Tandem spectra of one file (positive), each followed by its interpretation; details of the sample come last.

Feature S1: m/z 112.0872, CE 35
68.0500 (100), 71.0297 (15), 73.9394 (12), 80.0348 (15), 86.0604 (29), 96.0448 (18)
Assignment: Ion C5H10N3+, likely [M+H]+ of C5H9N3; structure open. Eluted at 1122 s.
Peak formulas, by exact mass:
m/z 68.0500 C4H6N+
Structure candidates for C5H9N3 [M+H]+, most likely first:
0.23 Histamine, NCCc1c[nH]cn1
0.77 none of these

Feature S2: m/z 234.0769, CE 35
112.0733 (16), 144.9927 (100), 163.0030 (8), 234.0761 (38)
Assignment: Ion C7H17NNaO4S+, likely [M+Na]+ of C7H17NO4S; structure open. Likely class: Organic sulfonic acids and derivatives. Eluted at 1112 s.
Peak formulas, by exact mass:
m/z 112.0733 C4H11NNaO+
m/z 144.9927 C3H6NaO3S+
m/z 163.0030 C3H8NaO4S+
m/z 234.0761 precursor
Structure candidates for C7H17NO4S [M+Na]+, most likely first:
0.32 C[N+](C)(CCO)CCCS(=O)(=O)[O-]
0.68 none of these

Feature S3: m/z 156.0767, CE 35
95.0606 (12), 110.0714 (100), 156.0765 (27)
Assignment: Likely histidine, NC(Cc1c[nH]cn1)C(=O)O or a close isomer (C6H9N3O2, [M+H]+). Likely class: Carboxylic acids and derivatives. Eluted at 1203 s.
Peak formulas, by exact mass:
m/z 95.0606 C5H7N2+
m/z 110.0714 C5H8N3+
m/z 156.0765 precursor
Structure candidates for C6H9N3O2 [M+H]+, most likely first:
0.49 histidine, NC(Cc1c[nH]cn1)C(=O)O
0.51 none of these

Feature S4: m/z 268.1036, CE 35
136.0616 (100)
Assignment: Ion C10H14N5O4+, likely [M+H]+ of C10H13N5O4; structure open. Eluted at 1166 s.
Peak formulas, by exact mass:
m/z 136.0616 C5H6N5+
Structure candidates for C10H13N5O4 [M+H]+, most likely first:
0.27 Adenosine, Nc1ncnc2c1ncn2C1OC(CO)C(O)C1O
0.04 2-(hydroxymethyl)-5-(2-imino-1H-purin-9-yl)oxolane-3,4-diol, N=c1nc2c(c[nH]1)ncn2C1OC(CO)C(O)C1O
0.69 none of these

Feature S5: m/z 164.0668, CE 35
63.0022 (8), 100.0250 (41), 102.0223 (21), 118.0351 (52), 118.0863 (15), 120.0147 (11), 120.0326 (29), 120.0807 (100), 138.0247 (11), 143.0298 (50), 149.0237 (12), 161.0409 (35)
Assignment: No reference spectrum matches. No formula scored well. Eluted at 1166 s.

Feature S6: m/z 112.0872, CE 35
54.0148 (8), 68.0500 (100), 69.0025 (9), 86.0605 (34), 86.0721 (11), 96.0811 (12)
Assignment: Ion C5H10N3+, likely [M+H]+ of C5H9N3; structure open. Eluted at 1075 s.
Peak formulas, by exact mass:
m/z 68.0500 C4H6N+
m/z 86.0721 C3H8N3+
Structure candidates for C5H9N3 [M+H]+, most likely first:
0.24 Histamine, NCCc1c[nH]cn1
0.76 none of these

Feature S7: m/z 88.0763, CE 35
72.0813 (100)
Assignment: Ion formula probably C4H10NO+. Eluted at 1169 s.

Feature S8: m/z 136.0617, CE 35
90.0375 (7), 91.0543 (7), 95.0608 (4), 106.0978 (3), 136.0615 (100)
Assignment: Ion formula probably C5H6N5+. This scan alone may not settle the call. The spectrum may be mixed. Eluted at 1115 s.

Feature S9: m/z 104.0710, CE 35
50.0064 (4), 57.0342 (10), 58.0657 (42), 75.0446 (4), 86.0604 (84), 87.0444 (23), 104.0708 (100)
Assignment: [M+H]+ of C4H9NO2; a weak lead is 3-aminoisobutanoic acid, CC(CN)C(=O)O or something close to it. Eluted at 1207 s.
Peak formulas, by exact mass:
m/z 57.0342 C3H5O+
m/z 58.0657 C3H8N+
m/z 75.0446 C3H7O2+
m/z 86.0604 C4H8NO+
m/z 87.0444 C4H7O2+
m/z 104.0708 precursor
Structure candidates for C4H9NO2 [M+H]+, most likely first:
0.39 3-aminoisobutanoic acid, CC(CN)C(=O)O
0.61 none of these

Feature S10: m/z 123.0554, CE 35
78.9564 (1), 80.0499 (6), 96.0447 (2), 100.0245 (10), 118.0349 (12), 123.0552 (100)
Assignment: Ion formula probably C6H7N2O+. Eluted at 1109 s.

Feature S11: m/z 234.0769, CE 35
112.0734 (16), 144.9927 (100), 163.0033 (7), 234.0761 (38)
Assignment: Ion C7H17NNaO4S+, likely [M+Na]+ of C7H17NO4S; structure open. Likely class: Organic sulfonic acids and derivatives. Eluted at 1160 s.
Peak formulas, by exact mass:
m/z 112.0734 C4H11NNaO+
m/z 144.9927 C3H6NaO3S+
m/z 163.0033 C3H8NaO4S+
m/z 234.0761 precursor
Structure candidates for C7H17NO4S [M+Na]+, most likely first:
0.32 C[N+](C)(CCO)CCCS(=O)(=O)[O-]
0.68 none of these

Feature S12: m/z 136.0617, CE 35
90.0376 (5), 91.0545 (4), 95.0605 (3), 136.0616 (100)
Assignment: Ion formula probably C5H6N5+. This scan alone may not settle the call. The spectrum may be mixed. Eluted at 1163 s.

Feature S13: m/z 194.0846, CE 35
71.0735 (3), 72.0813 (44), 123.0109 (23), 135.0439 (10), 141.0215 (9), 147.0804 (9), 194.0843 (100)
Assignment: [M+H-H2O]+ of C7H17NO4S; a weak lead is 3-[2-hydroxypropyl(methyl)amino]propane-1-sulfonic acid, CC(O)CN(C)CCCS(=O)(=O)O or something close to it. Eluted at 1200 s.
Peak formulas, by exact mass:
m/z 72.0813 C4H10N+
m/z 123.0109 C3H7O3S+
m/z 194.0843 precursor
Structure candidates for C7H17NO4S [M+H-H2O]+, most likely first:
0.27 3-[2-hydroxypropyl(methyl)amino]propane-1-sulfonic acid, CC(O)CN(C)CCCS(=O)(=O)O
0.03 C[N+](C)(CCO)CCCS(=O)(=O)[O-]
0.70 none of these

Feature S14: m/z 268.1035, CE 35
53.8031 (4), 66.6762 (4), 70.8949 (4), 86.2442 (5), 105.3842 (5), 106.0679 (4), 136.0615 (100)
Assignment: Composition C10H14N5O4+; not identified further. Eluted at 1119 s.
Peak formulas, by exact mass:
m/z 136.0615 C5H6N5+
Structure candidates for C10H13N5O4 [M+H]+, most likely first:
0.27 Adenosine, Nc1ncnc2c1ncn2C1OC(CO)C(O)C1O
0.73 none of these

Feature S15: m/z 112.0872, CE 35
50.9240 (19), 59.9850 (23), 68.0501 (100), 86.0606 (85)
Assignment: Ion formula probably C5H10N3+. Much of the strong signal is not assigned to this ion. Eluted at 1170 s.

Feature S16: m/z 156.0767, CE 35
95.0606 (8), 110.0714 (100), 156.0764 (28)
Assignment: Likely histidine, NC(Cc1c[nH]cn1)C(=O)O or a close isomer (C6H9N3O2, [M+H]+). Likely class: Carboxylic acids and derivatives. Eluted at 1108 s.
Peak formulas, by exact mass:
m/z 95.0606 C5H7N2+
m/z 110.0714 C5H8N3+
m/z 156.0764 precursor
Structure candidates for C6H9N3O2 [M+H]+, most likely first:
0.49 histidine, NC(Cc1c[nH]cn1)C(=O)O
0.51 none of these

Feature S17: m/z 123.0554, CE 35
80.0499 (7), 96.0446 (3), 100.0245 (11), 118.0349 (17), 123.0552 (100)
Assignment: Ion formula probably C6H7N2O+. Eluted at 1207 s.

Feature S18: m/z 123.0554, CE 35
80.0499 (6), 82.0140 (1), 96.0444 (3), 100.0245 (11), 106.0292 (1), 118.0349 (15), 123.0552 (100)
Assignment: Ion formula probably C6H7N2O+. Eluted at 1156 s.

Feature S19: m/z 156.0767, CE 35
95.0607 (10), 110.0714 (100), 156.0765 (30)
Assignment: Likely histidine, NC(Cc1c[nH]cn1)C(=O)O or a close isomer (C6H9N3O2, [M+H]+). Likely class: Carboxylic acids and derivatives. Eluted at 1156 s.
Peak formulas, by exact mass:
m/z 95.0607 C5H7N2+
m/z 110.0714 C5H8N3+
m/z 156.0765 precursor
Structure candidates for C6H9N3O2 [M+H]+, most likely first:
0.49 histidine, NC(Cc1c[nH]cn1)C(=O)O
0.51 none of these

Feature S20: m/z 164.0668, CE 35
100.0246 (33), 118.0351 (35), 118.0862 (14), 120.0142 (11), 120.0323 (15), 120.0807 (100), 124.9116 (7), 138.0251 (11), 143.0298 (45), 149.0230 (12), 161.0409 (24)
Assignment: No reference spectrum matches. No formula scored well. Eluted at 1119 s.

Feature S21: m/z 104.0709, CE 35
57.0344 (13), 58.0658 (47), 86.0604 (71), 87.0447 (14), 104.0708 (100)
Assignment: [M+H]+ of C4H9NO2; best candidate, uncertain: 3-aminoisobutanoic acid, CC(CN)C(=O)O. Eluted at 1153 s.
Peak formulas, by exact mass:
m/z 57.0344 C3H5O+
m/z 58.0658 C3H8N+
m/z 86.0604 C4H8NO+
m/z 87.0447 C4H7O2+
m/z 104.0708 precursor
Structure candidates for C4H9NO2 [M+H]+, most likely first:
0.68 3-aminoisobutanoic acid, CC(CN)C(=O)O
0.32 none of these

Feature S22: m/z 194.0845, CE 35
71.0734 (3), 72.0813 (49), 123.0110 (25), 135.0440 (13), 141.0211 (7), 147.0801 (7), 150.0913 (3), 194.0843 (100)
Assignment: [M+H-H2O]+ of C7H17NO4S; a weak lead is 3-[2-hydroxypropyl(methyl)amino]propane-1-sulfonic acid, CC(O)CN(C)CCCS(=O)(=O)O or something close to it. Eluted at 1116 s.
Peak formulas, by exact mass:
m/z 72.0813 C4H10N+
m/z 123.0110 C3H7O3S+
m/z 194.0843 precursor
Structure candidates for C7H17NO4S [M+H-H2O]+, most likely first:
0.27 3-[2-hydroxypropyl(methyl)amino]propane-1-sulfonic acid, CC(O)CN(C)CCCS(=O)(=O)O
0.03 C[N+](C)(CCO)CCCS(=O)(=O)[O-]
0.70 none of these

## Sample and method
Organism: Saccharomyces cerevisiae
Acquired on: Thermo Q Exactive Orbitrap
Extract: 80% methanol
Material: yeast cells
Genotype: wild type
Medium: yeast Synthetic Complete Medium
Data set: A pathogenic role for histone H3 copper reductase activity in a yeast model of Friedreich’s Ataxia
